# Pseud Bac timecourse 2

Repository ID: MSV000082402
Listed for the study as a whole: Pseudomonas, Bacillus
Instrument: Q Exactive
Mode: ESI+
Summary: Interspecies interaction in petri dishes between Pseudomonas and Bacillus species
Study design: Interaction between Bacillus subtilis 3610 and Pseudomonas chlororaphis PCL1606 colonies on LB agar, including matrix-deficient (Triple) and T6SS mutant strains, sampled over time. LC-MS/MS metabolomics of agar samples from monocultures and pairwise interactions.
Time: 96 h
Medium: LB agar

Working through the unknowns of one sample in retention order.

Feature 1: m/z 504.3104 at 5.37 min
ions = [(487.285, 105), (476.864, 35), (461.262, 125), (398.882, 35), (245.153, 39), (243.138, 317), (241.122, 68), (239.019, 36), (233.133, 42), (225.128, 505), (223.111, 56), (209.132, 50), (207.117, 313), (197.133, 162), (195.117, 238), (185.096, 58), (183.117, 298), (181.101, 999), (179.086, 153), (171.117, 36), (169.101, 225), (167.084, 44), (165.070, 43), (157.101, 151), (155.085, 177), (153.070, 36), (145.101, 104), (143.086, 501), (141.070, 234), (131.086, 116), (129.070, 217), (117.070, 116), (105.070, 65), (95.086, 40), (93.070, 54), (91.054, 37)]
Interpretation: Ion formula probably C32H42NO4+. Confidence 0.77.
Peaks: 93.070 C7H9+; 105.070 C8H9+; 117.070 C9H9+; 129.070 C10H9+; 131.086 C10H11+; 141.070 C11H9+; 143.086 C11H11+; 145.101 C11H13+; 155.085 C12H11+; 157.101 C12H13+; 165.070 C13H9+; 169.101 C13H13+; 179.086 C14H11+; 181.101 C14H13+; 183.117 C14H15+; 185.096 C13H13O+; 195.117 C15H15+; 197.133 C15H17+; 207.117 C16H15+; 209.132 C16H17+; 223.111 C16H15O+; 225.128 C16H17O+; 233.133 C18H17+; 241.122 C16H17O2+; 243.138 C16H19O2+; 487.285 C32H39O4+ loss of NH3

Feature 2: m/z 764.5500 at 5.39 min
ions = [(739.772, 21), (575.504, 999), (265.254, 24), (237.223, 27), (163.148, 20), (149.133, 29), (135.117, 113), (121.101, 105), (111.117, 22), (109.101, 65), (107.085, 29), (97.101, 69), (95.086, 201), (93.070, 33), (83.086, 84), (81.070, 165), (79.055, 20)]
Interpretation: By mass alone: 135.117 C10H15+, 121.101 C9H13+, 109.101 C8H13+, 97.101 C7H13+, 95.086 C7H11+, 83.086 C6H11+, 81.070 C6H9+. No confident formula. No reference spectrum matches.

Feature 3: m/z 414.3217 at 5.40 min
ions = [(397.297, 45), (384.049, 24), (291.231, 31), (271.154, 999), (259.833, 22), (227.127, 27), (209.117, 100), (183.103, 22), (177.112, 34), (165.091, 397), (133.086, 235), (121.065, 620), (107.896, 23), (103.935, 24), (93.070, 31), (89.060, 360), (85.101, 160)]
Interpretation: C23H44NO5+; most likely C23H40O5 as [M+NH4]+. No structure assigned. Confidence 1.00.
Ranked candidates for C23H40O5 [M+NH4]+: CCCCCCC(C)(C)c1ccc(OCCOCCOCCOCCO)cc1, p=30%; something else, p=70%
Peaks: 85.101 C6H13+; 121.065 C8H9O+; 165.091 C10H13O2+; 209.117 C12H17O3+; 271.154 C14H23O5+

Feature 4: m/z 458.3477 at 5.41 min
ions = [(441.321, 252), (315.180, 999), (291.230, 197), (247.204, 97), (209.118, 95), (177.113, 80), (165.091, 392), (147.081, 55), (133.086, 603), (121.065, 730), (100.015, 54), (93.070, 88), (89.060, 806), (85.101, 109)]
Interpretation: Tentatively CCCCCCCCCc1ccc(OCCOCCOCCOCCOCCO)cc1 or a related isomer (C25H44O6, [M+NH4]+). Class: Benzene and substituted derivatives. Confidence 0.51.
Ranked candidates for C25H44O6 [M+NH4]+: CCCCCCC(C)(C)c1ccc(OCCOCCOCCOCCOCCO)cc1, p=28%; CCCCCCCCCc1ccc(OCCOCCOCCOCCOCCO)cc1, p=14%; something else, p=58%
Peaks: 85.101 C6H13+; 93.070 C7H9+; 121.065 C8H9O+; 147.081 C10H11O+; 165.091 C10H13O2+; 209.118 C12H17O3+; 315.180 C16H27O6+; 441.321 C25H45O6+ loss of NH3

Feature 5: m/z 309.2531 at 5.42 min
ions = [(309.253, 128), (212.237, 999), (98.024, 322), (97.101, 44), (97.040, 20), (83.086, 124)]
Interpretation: Formula candidates: C18H33N2O2+ (score 0.86, explains 95%). Top candidate: [M+H]+ of C18H32N2O2. Assuming C18H33N2O2+: assigned ions: 212.237 C14H30N+, 98.024 C4H4NO2+, 97.101 C7H13+, 83.086 C6H11+. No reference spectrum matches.

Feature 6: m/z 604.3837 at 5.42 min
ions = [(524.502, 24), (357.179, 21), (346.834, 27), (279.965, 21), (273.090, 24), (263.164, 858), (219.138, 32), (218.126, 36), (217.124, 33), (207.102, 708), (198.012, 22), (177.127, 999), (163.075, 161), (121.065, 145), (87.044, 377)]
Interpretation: Likely Cc1cc(CCC(=O)OCCOCCOCCOC(=O)CCc2cc(C)c(O)c(C(C)(C)C)c2)cc(C(C)(C)C)c1O (C34H50O8, [M+NH4]+). Confidence 0.84.
Ranked candidates for C34H50O8 [M+NH4]+: Cc1cc(CCC(=O)OCCOCCOCCOC(=O)CCc2cc(C)c(O)c(C(C)(C)C)c2)cc(C(C)(C)C)c1O, p=84%; something else, p=16%
Peaks: 87.044 C4H7O2+; 121.065 C8H9O+; 163.075 C10H11O2+; 177.127 C12H17O+ from *Cc1cc(C)c(O)c(C(C)(C)C)c1; 207.102 C12H15O3+; 263.164 C16H23O3+ from *CCOC(=O)CCc1cc(C)c(O)c(C(C)(C)C)c1

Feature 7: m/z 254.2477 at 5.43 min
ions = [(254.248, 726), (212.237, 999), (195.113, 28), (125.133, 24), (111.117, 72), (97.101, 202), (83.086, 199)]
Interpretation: Tentatively N-[(Z)-tetradec-9-enyl]acetamide, CCCCC=CCCCCCCCCNC(C)=O or a related isomer (C16H31NO, [M+H]+). Confidence 0.63.
Ranked candidates for C16H31NO [M+H]+: N-[(Z)-tetradec-9-enyl]acetamide, CCCCC=CCCCCCCCCNC(C)=O, p=63%; something else, p=37%
Peaks: 83.086 C6H11+; 97.101 C7H13+; 111.117 C8H15+; 212.237 C14H30N+ loss of C2H2O; 254.248 C16H32NO+ (precursor)

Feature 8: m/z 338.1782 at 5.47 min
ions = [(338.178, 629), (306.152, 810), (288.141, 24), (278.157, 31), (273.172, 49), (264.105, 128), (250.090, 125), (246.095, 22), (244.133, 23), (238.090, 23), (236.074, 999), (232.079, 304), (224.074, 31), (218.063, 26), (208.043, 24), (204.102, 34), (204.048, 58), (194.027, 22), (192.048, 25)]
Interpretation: Precursor loses CH4O to 306.152. Formula candidates: C18H28NO3S+ (score 0.59, explains 78%). Top candidate: [M+H]+ of C18H27NO3S. Assuming C18H28NO3S+: fragment formulas: 306.152 C17H24NO2S+, 264.105 C14H18NO2S+, 250.090 C13H16NO2S+, 236.074 C12H14NO2S+. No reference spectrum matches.

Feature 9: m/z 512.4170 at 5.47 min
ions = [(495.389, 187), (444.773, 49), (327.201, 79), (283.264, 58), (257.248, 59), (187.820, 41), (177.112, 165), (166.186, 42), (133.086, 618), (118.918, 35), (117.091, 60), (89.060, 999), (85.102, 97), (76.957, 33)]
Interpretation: Tentatively Dodecylheptaglycol, CCCCCCCCCCCCOCCOCCOCCOCCOCCOCCOCCO or a related isomer (C26H54O8, [M+NH4]+). Confidence 0.69.
Ranked candidates for C26H54O8 [M+NH4]+: Dodecylheptaglycol, CCCCCCCCCCCCOCCOCCOCCOCCOCCOCCOCCO, p=69%; something else, p=31%
Peaks: 85.102 C6H13+; 89.060 C4H9O2+; 117.091 C6H13O2+; 133.086 C6H13O3+; 177.112 C8H17O4+; 257.248 C16H33O2+; 327.201 C14H31O8+; 495.389 C26H55O8+ loss of NH3

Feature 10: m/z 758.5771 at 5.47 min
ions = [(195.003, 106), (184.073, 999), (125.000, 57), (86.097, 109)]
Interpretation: Ion formula probably C41H81N3O7P+. A better scan would help confirm this. Confidence 0.66.
Peaks: 86.097 C5H12N+; 125.000 C2H6O4P+; 184.073 C5H15NO4P+

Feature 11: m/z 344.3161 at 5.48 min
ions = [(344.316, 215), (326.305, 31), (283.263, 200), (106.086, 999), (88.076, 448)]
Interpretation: [M+H]+ of C20H41NO3; probably N,N-bis(2-hydroxyethyl)hexadecanamide, CCCCCCCCCCCCCCCC(=O)N(CCO)CCO or a near isomer. Confidence 0.78.
Ranked candidates for C20H41NO3 [M+H]+: N,N-bis(2-hydroxyethyl)hexadecanamide, CCCCCCCCCCCCCCCC(=O)N(CCO)CCO, p=78%; something else, p=22%
Peaks: 88.076 C4H10NO+; 106.086 C4H12NO2+; 283.263 C18H35O2+ loss of C2H7NO; 344.316 C20H42NO3+ (precursor)

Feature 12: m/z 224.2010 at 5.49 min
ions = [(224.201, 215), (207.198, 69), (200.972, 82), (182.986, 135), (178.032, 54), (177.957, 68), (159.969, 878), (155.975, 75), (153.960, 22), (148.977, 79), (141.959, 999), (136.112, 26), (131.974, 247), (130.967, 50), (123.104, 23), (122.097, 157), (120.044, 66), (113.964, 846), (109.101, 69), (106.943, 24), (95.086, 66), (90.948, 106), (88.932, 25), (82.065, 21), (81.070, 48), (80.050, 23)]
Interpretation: Composition C14H26NO+; not identified further. A better scan would help confirm this. Some main peaks are unassigned, so the spectrum may be mixed.

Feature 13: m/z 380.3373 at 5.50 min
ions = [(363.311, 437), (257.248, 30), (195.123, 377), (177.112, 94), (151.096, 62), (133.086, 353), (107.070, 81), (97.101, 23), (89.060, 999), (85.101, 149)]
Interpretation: [M+NH4]+ of C20H42O5; probably 3,6,9,12-Tetraoxatetracosan-1-ol, CCCCCCCCCCCCOCCOCCOCCOCCO or a near isomer. Confidence 0.83.
Ranked candidates for C20H42O5 [M+NH4]+: 3,6,9,12-Tetraoxatetracosan-1-ol, CCCCCCCCCCCCOCCOCCOCCOCCO, p=83%; 2-[2-[2-[2-(3-methylundecoxy)ethoxy]ethoxy]ethoxy]ethanol, CCCCCCCCC(C)CCOCCOCCOCCOCCO, p=6%; something else, p=11%
Peaks: 85.101 C6H13+; 107.070 C4H11O3+; 151.096 C6H15O4+; 195.123 C8H19O5+; 363.311 C20H43O5+ loss of NH3

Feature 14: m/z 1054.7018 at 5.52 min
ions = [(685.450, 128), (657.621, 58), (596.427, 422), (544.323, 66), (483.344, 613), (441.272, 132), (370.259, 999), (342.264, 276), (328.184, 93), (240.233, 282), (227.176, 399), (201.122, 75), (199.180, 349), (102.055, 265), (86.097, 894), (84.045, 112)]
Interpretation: Tentatively CCC(C)CCCCCCCCC(O)CC(=O)NC(CCC(=O)O)C(=O)NC(CC(C)C)C(=O)NC(CC(C)C)C(=O)NC(C(=O)NC(CC(=O)O)C(=O)NC(CC(C)C)C(=O)NC(CC(C)C)C(=O)O)C(C)C or a related isomer (C53H95N7O14, [M+H]+). Confidence 0.52.
Ranked candidates for C53H95N7O14 [M+H]+: CCC(C)CCCCCCCCC(O)CC(=O)NC(CCC(=O)O)C(=O)NC(CC(C)C)C(=O)NC(CC(C)C)C(=O)NC(C(=O)NC(CC(=O)O)C(=O)NC(CC(C)C)C(=O)NC(CC(C)C)C(=O)O)C(C)C, p=19%; CC(C)CCCCCCCCCC(O)CC(=O)NC(CCC(=O)O)C(=O)NC(CC(C)C)C(=O)NC(CC(C)C)C(=O)NC(C(=O)NC(CC(=O)O)C(=O)NC(CC(C)C)C(=O)NC(CC(C)C)C(=O)O)C(C)C, p=12%; Gageostatin B, CCC(C)CC(C)CCCCCC(O)CC(=O)NC(CCC(=O)O)C(=O)NC(CC(C)C)C(=O)NC(CC(C)C)C(=O)NC(C(=O)NC(CC(=O)O)C(=O)NC(CC(C)C)C(=O)NC(CC(C)C)C(=O)O)C(C)C, p=5%; something else, p=64%
Peaks: 84.045 C4H6NO+; 86.097 C5H12N+; 102.055 C4H8NO2+; 199.180 C11H23N2O+; 227.176 C12H23N2O2+; 240.233 C15H30NO+; 441.272 C21H37N4O6+

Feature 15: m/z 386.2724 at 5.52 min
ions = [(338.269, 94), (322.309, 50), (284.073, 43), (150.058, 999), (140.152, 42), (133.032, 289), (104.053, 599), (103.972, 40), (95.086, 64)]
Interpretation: Likely the lipid FA 16:1 amide of methionine (C21H39NO3S, [M+H]+). Confidence 0.81.
Peaks: 95.086 C7H11+; 104.053 C4H10NS+; 133.032 C5H9O2S+; 150.058 C5H12NO2S+; 338.269 C20H36NO3+ loss of CH4S

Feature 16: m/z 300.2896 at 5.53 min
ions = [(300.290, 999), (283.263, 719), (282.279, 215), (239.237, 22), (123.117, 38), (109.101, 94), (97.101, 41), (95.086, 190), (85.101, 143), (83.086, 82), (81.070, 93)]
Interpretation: [M+H]+ of C18H37NO2; probably Palmitoylethanolamide, CCCCCCCCCCCCCCCC(=O)NCCO or a near isomer. Confidence 0.76.
Ranked candidates for C18H37NO2 [M+H]+: Palmitoylethanolamide, CCCCCCCCCCCCCCCC(=O)NCCO, p=76%; 2-aminoethyl hexadecanoate, CCCCCCCCCCCCCCCC(=O)OCCN, p=4%; something else, p=20%
Peaks: 81.070 C6H9+; 83.086 C6H11+; 85.101 C6H13+; 95.086 C7H11+; 97.101 C7H13+; 109.101 C8H13+; 123.117 C9H15+; 282.279 C18H36NO+ loss of H2O; 283.263 C18H35O2+ loss of NH3; 300.290 C18H38NO2+ (precursor)
